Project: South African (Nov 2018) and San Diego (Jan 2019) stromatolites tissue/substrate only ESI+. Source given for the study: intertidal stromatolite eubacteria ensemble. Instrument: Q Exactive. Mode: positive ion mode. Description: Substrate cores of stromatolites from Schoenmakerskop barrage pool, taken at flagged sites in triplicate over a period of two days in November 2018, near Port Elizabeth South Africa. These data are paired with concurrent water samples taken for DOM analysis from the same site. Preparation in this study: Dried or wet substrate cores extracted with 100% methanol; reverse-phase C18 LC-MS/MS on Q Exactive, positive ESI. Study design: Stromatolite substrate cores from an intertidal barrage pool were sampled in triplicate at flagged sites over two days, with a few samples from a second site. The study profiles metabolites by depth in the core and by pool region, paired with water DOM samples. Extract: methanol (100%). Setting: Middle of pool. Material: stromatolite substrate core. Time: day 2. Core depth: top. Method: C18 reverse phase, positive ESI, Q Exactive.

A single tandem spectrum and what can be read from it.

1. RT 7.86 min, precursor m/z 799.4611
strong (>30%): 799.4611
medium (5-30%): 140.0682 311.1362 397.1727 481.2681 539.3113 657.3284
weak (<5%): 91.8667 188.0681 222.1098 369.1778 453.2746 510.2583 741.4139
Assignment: Ion C44H64N4NaO8+, likely [M+Na]+ of C44H64N4O8; structure open. Likely class: Peptidomimetics. Another ion of the same compound would help confirm this. (p = 0.76).
Peak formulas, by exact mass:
  140.0682 C5H11NNaO2+
  188.0681 C9H11NNaO2+
  222.1098 C10H17NNaO3+
  657.3284 C35H46N4NaO7+ (loss of C9H18O)
  799.4611 C44H64N4NaO8+ (precursor)
